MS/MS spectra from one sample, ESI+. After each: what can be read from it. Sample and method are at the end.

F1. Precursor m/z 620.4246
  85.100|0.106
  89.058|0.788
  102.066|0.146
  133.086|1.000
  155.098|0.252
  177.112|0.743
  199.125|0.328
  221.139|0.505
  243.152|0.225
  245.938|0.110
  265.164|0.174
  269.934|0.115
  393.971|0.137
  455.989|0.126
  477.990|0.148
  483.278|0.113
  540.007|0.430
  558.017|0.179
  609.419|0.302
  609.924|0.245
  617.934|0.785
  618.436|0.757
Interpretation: Low-mass fragments fit 133.086 C6H13O3+, 102.066 C3H8N3O+. Often a marker: 133.086 (polyethylene glycol unit); isomers are possible. No confident formula. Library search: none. It comes off at 8.0 min.

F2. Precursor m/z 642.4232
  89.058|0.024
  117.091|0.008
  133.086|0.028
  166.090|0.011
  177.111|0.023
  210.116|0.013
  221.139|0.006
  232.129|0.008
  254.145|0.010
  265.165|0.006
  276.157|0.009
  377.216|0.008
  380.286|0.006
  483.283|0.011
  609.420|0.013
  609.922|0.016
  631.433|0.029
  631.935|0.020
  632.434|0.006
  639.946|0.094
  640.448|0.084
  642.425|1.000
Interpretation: Low-mass fragments fit 133.086 C6H13O3+, 117.091 C6H13O2+. Often a marker: 133.086 (polyethylene glycol unit); isomers are possible. No confident formula. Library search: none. It comes off at 8.0 min.

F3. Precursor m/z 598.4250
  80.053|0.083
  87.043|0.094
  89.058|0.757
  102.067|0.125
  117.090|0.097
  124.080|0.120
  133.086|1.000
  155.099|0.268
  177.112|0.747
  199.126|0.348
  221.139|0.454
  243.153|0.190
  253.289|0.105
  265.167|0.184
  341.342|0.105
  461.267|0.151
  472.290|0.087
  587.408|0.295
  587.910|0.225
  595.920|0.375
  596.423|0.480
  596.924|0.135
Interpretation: Low-mass fragments fit 133.086 C6H13O3+. Often a marker: 133.086 (polyethylene glycol unit); isomers are possible. No confident formula. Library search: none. It comes off at 8.0 min.

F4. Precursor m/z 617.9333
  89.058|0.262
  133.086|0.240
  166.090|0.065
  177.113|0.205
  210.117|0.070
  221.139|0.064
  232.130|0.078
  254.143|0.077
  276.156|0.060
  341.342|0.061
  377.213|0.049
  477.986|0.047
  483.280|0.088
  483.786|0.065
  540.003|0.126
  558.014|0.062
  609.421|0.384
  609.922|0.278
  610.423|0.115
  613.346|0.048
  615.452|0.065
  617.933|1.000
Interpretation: Reads as inorganic or metal-containing ion. A better scan would help confirm this. It comes off at 8.0 min.

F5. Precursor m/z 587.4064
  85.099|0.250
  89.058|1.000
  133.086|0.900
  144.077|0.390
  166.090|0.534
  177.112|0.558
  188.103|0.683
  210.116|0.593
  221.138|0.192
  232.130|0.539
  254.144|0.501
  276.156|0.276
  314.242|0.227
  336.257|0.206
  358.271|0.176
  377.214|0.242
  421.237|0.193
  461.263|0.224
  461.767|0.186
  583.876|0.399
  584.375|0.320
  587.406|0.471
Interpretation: Low-mass fragments fit 144.077 C5H10N3O2+, 133.086 C6H13O3+. Often a marker: 133.086 (polyethylene glycol unit); isomers are possible. No confident formula. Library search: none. It comes off at 8.0 min.

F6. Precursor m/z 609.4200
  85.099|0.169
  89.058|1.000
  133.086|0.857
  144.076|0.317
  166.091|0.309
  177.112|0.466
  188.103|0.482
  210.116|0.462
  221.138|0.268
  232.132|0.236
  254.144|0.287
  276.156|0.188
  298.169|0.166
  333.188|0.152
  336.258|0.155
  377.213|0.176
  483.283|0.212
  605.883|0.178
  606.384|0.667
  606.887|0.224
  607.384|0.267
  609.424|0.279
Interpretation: Low-mass fragments fit 144.076 C5H10N3O2+, 133.086 C6H13O3+. Often a marker: 133.086 (polyethylene glycol unit); isomers are possible. No confident formula. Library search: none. It comes off at 8.0 min.

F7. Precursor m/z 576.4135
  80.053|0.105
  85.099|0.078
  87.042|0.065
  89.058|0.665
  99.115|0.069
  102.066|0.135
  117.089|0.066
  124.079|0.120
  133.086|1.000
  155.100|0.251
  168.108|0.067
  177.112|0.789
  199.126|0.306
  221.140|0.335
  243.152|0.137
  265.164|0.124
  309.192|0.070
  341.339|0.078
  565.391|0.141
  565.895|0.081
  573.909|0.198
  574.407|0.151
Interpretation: Low-mass fragments fit 133.086 C6H13O3+, 102.066 C3H8N3O+. Often a marker: 133.086 (polyethylene glycol unit); isomers are possible. No confident formula. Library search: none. It comes off at 8.0 min.

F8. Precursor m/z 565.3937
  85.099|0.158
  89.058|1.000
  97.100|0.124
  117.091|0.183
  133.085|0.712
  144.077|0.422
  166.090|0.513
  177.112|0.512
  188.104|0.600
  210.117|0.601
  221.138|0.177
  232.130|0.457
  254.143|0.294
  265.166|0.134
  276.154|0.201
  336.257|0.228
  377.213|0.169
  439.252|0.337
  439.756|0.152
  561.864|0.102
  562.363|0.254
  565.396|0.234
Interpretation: Low-mass fragments fit 117.091 C6H13O2+. No confident formula. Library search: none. It comes off at 8.0 min.
